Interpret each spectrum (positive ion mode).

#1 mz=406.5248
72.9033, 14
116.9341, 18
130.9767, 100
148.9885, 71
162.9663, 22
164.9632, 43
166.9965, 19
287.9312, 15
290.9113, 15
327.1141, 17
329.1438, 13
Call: Reads as inorganic or metal-containing ion. A better scan would help confirm this. Retention 2.9 min.

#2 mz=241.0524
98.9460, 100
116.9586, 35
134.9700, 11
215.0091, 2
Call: Reads as inorganic or metal-containing ion. Retention 3.0 min.

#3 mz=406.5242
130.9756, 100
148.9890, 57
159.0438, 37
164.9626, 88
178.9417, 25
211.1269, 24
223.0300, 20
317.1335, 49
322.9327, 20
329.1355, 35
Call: Reads as inorganic or metal-containing ion. A better scan would help confirm this. Retention 3.0 min.

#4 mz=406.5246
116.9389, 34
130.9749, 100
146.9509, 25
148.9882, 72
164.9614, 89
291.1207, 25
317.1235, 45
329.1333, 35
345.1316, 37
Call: Reads as inorganic or metal-containing ion. Retention 3.0 min.

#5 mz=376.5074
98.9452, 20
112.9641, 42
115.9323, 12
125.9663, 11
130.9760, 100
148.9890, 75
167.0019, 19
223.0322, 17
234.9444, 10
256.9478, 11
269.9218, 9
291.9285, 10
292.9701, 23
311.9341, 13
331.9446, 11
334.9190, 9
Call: Reads as inorganic or metal-containing ion. A better scan would help confirm this. Retention 3.1 min.

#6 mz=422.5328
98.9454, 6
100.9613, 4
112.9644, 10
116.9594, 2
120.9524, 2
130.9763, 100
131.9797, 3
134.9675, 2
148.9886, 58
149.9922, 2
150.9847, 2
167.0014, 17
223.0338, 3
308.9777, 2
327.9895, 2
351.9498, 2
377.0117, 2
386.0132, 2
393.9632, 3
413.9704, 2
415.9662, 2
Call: Reads as inorganic or metal-containing ion. Retention 3.1 min.

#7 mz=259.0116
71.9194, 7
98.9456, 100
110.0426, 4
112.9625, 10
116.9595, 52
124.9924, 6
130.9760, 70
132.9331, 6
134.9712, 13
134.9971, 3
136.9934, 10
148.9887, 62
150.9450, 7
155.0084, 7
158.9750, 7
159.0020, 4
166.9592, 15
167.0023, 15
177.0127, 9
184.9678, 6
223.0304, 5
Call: Reads as inorganic or metal-containing ion. Retention 3.1 min.

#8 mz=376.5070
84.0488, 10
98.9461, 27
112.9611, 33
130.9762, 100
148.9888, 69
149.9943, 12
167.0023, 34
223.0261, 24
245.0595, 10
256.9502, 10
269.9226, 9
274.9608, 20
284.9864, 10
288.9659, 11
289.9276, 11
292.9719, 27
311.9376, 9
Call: Reads as inorganic or metal-containing ion. Retention 3.1 min.

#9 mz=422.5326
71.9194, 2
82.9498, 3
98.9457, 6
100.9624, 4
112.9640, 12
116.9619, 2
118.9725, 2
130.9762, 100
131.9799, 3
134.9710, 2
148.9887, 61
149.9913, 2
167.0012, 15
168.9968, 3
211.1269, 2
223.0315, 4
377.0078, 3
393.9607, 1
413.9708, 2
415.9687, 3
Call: Reads as inorganic or metal-containing ion. Retention 3.1 min.

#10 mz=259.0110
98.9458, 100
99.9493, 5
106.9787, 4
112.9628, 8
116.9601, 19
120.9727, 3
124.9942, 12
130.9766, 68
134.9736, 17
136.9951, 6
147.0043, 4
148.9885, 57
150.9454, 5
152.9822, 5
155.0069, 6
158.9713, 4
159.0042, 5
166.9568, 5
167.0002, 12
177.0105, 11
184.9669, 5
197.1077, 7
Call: Reads as inorganic or metal-containing ion. Retention 3.1 min.

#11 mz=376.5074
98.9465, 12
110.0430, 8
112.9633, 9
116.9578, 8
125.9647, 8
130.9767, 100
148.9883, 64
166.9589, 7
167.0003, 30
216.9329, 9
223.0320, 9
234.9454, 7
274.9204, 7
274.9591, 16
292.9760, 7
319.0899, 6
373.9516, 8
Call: Reads as inorganic or metal-containing ion. A better scan would help confirm this. Retention 3.1 min.

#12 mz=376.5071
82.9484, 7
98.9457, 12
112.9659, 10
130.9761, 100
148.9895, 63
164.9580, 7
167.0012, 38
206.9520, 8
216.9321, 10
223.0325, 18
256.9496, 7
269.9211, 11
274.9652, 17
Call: Reads as inorganic or metal-containing ion. A better scan would help confirm this. Retention 3.1 min.

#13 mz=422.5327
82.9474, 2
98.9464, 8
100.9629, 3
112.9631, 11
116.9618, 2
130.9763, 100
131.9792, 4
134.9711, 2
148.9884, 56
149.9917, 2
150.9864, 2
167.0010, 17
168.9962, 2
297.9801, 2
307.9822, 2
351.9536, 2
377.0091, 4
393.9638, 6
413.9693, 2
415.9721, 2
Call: Reads as inorganic or metal-containing ion. Retention 3.1 min.

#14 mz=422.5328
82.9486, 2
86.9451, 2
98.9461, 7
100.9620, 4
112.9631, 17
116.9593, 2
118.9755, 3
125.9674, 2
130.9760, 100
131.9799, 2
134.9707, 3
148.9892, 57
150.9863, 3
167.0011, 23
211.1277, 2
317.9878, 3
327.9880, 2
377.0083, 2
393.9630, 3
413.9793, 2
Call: Reads as inorganic or metal-containing ion. Retention 3.2 min.

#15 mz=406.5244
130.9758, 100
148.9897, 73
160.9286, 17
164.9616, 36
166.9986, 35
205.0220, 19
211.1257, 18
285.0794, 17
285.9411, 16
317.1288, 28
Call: Reads as inorganic or metal-containing ion. A better scan would help confirm this. Retention 3.2 min.

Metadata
Organism listed for the study: Skin microbe isolates
Instrument: impact HD
Preparation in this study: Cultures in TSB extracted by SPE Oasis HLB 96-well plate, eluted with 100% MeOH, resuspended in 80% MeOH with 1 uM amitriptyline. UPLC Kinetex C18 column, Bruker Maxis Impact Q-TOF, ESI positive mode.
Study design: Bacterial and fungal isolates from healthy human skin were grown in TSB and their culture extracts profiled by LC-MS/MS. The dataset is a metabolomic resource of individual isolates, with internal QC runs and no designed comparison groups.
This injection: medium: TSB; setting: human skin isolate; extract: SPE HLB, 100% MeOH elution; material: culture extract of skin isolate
Project: Human Skin Microbiome Isolates
Keywords: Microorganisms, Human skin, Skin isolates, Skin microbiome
